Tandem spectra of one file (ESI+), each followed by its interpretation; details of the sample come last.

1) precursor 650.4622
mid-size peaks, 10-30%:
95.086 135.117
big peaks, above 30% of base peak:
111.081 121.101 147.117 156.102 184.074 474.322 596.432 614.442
Losses from the precursor: 2 H2O to 614.442. Formula candidates: C37H64NO8+, score 0.76. If C37H64NO8+: fragments: 614.442 C37H60NO6+, 596.432 C37H58NO5+, 474.322 C28H44NO5+, 156.102 C8H14NO2+, 147.117 C11H15+, 135.117 C10H15+, 111.081 C7H11O+, 95.086 C7H11+. tR 705 s.

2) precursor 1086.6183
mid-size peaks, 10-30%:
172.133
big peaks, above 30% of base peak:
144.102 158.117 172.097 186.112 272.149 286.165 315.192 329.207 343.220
By mass alone: 172.133 C9H18NO2+, 172.097 C8H14NO3+, 158.117 C8H16NO2+, 144.102 C7H14NO2+. tR 708 s.

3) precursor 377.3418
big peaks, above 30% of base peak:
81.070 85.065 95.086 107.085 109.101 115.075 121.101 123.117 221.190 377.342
Likely the lipid FA 25:3 (C25H44O2, [M+H]+). tR 713 s.
Peaks: 81.070 C6H9+; 85.065 C5H9O+; 95.086 C7H11+; 107.085 C8H11+; 109.101 C8H13+; 115.075 C6H11O2+; 123.117 C9H15+; 221.190 C15H25O+ (C10H20O lost); 377.342 C25H45O2+ (precursor)

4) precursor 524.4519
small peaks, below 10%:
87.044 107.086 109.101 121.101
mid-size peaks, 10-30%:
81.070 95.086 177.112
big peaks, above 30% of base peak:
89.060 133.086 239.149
C28H62NO7+; most likely C28H58O7 as [M+NH4]+. No structure assigned. tR 699 s.
Ranked candidates for C28H58O7 [M+NH4]+: CCCCCCCCCCCCCCCCOCCOCCOCCOCCOCCOCCO 24%; CCCCCCCCCCCCCCCCC(O)COCCOCCOCCOCCOCCO (in silico) 3%; not listed 73%
Peaks: 81.070 C6H9+; 87.044 C4H7O2+; 95.086 C7H11+; 107.086 C8H11+; 109.101 C8H13+; 239.149 C10H23O6+

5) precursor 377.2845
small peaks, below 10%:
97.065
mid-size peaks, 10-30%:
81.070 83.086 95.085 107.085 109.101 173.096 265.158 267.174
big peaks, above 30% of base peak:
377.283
Tentative composition C27H37O+. tR 732 s.
Peaks: 81.070 C6H9+; 83.086 C6H11+; 95.085 C7H11+; 97.065 C6H9O+; 107.085 C8H11+; 109.101 C8H13+; 173.096 C12H13O+; 265.158 C19H21O+ (C8H16 lost); 267.174 C19H23O+ (C8H14 lost); 377.283 C27H37O+ (precursor)

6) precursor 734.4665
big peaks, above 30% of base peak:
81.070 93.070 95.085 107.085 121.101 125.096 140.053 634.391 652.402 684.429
By mass alone: 125.096 C8H13O+, 107.085 C8H11+, 95.085 C7H11+, 93.070 C7H9+, 81.070 C6H9+. tR 709 s.

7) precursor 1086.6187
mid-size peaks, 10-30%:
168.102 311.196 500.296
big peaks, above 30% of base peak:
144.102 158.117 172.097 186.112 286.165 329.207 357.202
[M+NH4]+ of C51H84N6O18; a weak lead is CCC1NC(=O)C(C)OC(=O)C(C(C)C)NC(=O)C(C(C)C)OC(=O)C(C(C)C)NC(=O)C(C)OC(=O)C(C(C)C)NC(=O)C(C(C)C)OC(=O)C(C(C)C)NC(=O)C(C)OC(=O)C(C)NC(=O)C(C(C)C)OC1=O or something close to it. Likely class: Peptidomimetics. tR 729 s.
Peaks: 144.102 C7H14NO2+; 158.117 C8H16NO2+; 168.102 C9H14NO2+; 172.097 C8H14NO3+; 186.112 C9H16NO3+; 286.165 C14H24NO5+; 311.196 C16H27N2O4+; 329.207 C16H29N2O5+; 357.202 C17H29N2O6+

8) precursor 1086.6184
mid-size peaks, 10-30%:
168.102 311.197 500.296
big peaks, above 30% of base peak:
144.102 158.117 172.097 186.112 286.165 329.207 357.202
[M+NH4]+ of C51H84N6O18; a weak lead is CCC1NC(=O)C(C)OC(=O)C(C(C)C)NC(=O)C(C(C)C)OC(=O)C(C(C)C)NC(=O)C(C)OC(=O)C(C(C)C)NC(=O)C(C(C)C)OC(=O)C(C(C)C)NC(=O)C(C)OC(=O)C(C)NC(=O)C(C(C)C)OC1=O or something close to it. Likely class: Peptidomimetics. tR 719 s.
Peaks: 144.102 C7H14NO2+; 158.117 C8H16NO2+; 168.102 C9H14NO2+; 172.097 C8H14NO3+; 186.112 C9H16NO3+; 286.165 C14H24NO5+; 311.197 C16H27N2O4+; 329.207 C16H29N2O5+

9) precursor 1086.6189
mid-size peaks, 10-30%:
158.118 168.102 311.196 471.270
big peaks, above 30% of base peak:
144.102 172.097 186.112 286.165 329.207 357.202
[M+NH4]+ of C51H84N6O18; a weak lead is CCC1NC(=O)C(C)OC(=O)C(C(C)C)NC(=O)C(C(C)C)OC(=O)C(C(C)C)NC(=O)C(C)OC(=O)C(C(C)C)NC(=O)C(C(C)C)OC(=O)C(C(C)C)NC(=O)C(C)OC(=O)C(C)NC(=O)C(C(C)C)OC1=O or something close to it. Likely class: Peptidomimetics. tR 724 s.
Peaks: 144.102 C7H14NO2+; 158.118 C8H16NO2+; 168.102 C9H14NO2+; 172.097 C8H14NO3+; 186.112 C9H16NO3+; 286.165 C14H24NO5+; 311.196 C16H27N2O4+; 329.207 C16H29N2O5+; 357.202 C17H29N2O6+

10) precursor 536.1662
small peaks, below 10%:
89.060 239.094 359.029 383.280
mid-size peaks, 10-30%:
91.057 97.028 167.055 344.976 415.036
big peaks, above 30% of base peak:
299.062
Reads as siloxane background ion. This scan alone may not settle the call. tR 728 s.

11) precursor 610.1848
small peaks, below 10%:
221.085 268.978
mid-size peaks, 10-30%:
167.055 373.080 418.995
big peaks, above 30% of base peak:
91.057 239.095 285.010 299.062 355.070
Reads as siloxane background ion. tR 732 s.

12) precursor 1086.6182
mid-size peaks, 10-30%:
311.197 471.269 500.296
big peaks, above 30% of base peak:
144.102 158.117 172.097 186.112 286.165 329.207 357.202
[M+NH4]+ of C51H84N6O18; a weak lead is CCC1NC(=O)C(C)OC(=O)C(C(C)C)NC(=O)C(C(C)C)OC(=O)C(C(C)C)NC(=O)C(C)OC(=O)C(C(C)C)NC(=O)C(C(C)C)OC(=O)C(C(C)C)NC(=O)C(C)OC(=O)C(C)NC(=O)C(C(C)C)OC1=O or something close to it. Likely class: Peptidomimetics. tR 713 s.
Peaks: 144.102 C7H14NO2+; 158.117 C8H16NO2+; 172.097 C8H14NO3+; 186.112 C9H16NO3+; 286.165 C14H24NO5+; 311.197 C16H27N2O4+; 329.207 C16H29N2O5+; 357.202 C17H29N2O6+

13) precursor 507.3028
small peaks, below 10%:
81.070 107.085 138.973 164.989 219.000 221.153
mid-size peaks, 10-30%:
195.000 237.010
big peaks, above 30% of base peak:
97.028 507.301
By mass alone: 97.028 C5H5O2+. Formula candidates: C22H43N4O9+, score 0.19. tR 724 s.

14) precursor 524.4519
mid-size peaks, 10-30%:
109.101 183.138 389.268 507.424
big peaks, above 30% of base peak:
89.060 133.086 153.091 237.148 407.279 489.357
[M+NH4]+ of C28H58O7; a weak lead is CCCCCCCCCCCCCCCCOCCOCCOCCOCCOCCOCCO or something close to it. tR 714 s.
Ranked candidates for C28H58O7 [M+NH4]+: CCCCCCCCCCCCCCCCOCCOCCOCCOCCOCCOCCO 37%; not listed 63%
Peaks: 109.101 C8H13+; 153.091 C9H13O2+; 183.138 C11H19O2+; 237.148 C14H21O3+; 507.424 C28H59O7+ (NH3 lost)

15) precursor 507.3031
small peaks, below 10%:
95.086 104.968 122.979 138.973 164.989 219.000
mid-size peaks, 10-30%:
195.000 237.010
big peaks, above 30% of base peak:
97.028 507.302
By mass alone: 97.028 C5H5O2+. Formula candidates: C22H43N4O9+, score 0.38. tR 731 s.

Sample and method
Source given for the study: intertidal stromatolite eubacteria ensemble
Instrument: Q Exactive
Run details: method: C18 reverse phase, positive ESI, Q Exactive; material: pool water (dissolved organic matter); site: S7; setting: stromatolite barrage pool
Data set: South African (Nov 2018) stromatolites Dissolved Organic Matter analysis of Schoenmakerskop barrage pool
MassIVE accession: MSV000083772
